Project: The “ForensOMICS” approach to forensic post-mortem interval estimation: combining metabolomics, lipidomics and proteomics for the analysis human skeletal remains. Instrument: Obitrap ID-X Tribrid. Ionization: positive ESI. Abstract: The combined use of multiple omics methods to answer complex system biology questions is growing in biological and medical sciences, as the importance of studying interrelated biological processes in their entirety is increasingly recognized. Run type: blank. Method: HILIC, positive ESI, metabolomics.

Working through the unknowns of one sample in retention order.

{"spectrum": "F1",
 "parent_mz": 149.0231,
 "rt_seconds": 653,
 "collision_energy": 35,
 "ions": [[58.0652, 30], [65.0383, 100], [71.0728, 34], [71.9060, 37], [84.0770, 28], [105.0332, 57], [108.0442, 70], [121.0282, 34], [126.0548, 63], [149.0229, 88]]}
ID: Composition C8H5O3+; not identified further.

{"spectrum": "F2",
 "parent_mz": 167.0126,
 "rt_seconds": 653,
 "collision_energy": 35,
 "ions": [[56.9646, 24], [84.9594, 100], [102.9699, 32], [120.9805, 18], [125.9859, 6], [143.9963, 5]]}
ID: Reads as inorganic or metal-containing ion. Estimated probability 0.80. The spectrum may be mixed.

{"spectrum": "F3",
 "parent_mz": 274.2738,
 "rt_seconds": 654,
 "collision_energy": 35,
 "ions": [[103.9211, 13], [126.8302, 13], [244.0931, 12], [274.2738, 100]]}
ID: Ion formula probably C16H36NO2+. This scan alone may not settle the call.

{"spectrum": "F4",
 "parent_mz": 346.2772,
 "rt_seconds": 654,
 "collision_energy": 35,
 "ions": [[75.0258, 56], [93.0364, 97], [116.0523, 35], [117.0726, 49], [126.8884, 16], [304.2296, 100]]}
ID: Losses from the precursor: C3H6 to 304.2296. Formula candidates: C19H40NO2S+ (91% of fragment height). If right, neutral C19H39NO2S, [M+H]+. If C19H40NO2S+: peaks explained: 304.2296 C16H34NO2S+, 117.0726 C6H13S+, 116.0523 C5H10NS+, 93.0364 C3H9OS+, 75.0258 C3H7S+. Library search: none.

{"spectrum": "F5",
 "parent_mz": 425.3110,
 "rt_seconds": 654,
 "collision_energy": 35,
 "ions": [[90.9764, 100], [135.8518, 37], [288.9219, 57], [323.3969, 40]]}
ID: Ion formula probably C16H38N10NaO2+. This ion alone may not settle the call. Much of the strong signal is not assigned to this ion. The spectrum may be mixed.

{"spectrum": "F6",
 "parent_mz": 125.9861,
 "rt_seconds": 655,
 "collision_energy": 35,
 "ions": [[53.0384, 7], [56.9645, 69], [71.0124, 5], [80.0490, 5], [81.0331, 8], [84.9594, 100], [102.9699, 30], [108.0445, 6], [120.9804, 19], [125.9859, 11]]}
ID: Probably not a sample metabolite as such: calcium adduct ion, CaC3H4NO2+. Estimated probability 0.65.

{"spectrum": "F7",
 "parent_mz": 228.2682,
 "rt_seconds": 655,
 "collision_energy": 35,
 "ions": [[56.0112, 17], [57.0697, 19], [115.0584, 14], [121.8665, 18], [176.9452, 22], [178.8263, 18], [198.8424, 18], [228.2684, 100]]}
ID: Ion formula probably C15H34N+. This scan alone may not settle the call. The spectrum may be mixed.

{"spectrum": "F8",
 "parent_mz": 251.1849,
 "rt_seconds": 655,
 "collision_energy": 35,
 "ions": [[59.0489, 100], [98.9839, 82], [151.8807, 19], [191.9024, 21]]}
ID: Composition C12H27O5+; not identified further. This scan alone may not settle the call. Much of the strong signal is not assigned to this ion.

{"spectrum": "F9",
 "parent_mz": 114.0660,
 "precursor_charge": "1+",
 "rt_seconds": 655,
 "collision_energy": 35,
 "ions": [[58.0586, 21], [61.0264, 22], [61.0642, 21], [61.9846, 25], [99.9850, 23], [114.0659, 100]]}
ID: Ion formula probably C4H8N3O+. May be an in-source fragment.

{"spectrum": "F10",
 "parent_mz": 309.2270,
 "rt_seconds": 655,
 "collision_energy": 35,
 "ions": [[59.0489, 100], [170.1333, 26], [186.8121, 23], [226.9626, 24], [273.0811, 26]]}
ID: Composition C15H33O6+; not identified further. This scan alone may not settle the call. Estimated probability 0.94.
Possible structures for C15H32O6 [M+H]+ (probability): PPG (5), CC(O)COC(C)COC(C)COC(C)COC(C)CO: 0.42; CC(O)COCC(C)OC(C)COCC(C)OC(C)CO: 0.03; CC(O)COC(C)COCC(C)OCC(C)OCC(C)O: 0.03; something else: 0.52
Peaks: m/z 59.0489 C3H7O+

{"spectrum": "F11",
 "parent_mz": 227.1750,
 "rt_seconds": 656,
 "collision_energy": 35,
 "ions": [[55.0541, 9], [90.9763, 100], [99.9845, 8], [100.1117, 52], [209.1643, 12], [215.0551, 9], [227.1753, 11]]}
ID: Formula: undetermined. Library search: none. The spectrum may be mixed.

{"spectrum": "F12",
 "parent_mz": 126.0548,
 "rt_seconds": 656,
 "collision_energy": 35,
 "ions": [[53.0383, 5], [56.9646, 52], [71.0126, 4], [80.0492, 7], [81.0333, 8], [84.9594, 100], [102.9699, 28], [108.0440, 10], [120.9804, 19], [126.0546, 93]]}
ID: C6H8NO2+; most likely C6H7NO2 as [M+H]+. No structure assigned. Much of the strong signal is not assigned to this ion. The spectrum may be mixed.

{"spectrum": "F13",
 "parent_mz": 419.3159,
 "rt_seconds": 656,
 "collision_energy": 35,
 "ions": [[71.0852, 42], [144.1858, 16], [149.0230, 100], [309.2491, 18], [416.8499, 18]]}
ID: Ion formula probably C26H43O4+. Class: Benzene and substituted derivatives. Estimated probability 0.89.
Possible structures for C26H42O4 [M+H]+ (probability): Diisononyl phthalate, CC(C)CCCCCCOC(=O)c1ccccc1C(=O)OCCCCCCC(C)C: 0.26; Dinonyl phthalate, CCCCCCCCCOC(=O)c1ccccc1C(=O)OCCCCCCCCC: 0.05; Octyl decyl phthalate, CCCCCCCCCCOC(=O)c1ccccc1C(=O)OCCCCCCCC: 0.04; something else: 0.65
Peaks: m/z 71.0852 C5H11+; m/z 149.0230 C8H5O3+

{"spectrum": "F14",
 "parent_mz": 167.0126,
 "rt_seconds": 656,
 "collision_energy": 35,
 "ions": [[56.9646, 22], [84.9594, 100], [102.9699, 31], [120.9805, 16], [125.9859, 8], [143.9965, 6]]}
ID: Reads as inorganic or metal-containing ion. Estimated probability 0.80.

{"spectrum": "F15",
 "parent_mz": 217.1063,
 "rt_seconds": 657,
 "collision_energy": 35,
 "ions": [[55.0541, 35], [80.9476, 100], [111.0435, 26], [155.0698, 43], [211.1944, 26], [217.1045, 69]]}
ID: Ion formula probably C10H17O5+. This scan alone may not settle the call. The spectrum may be mixed.
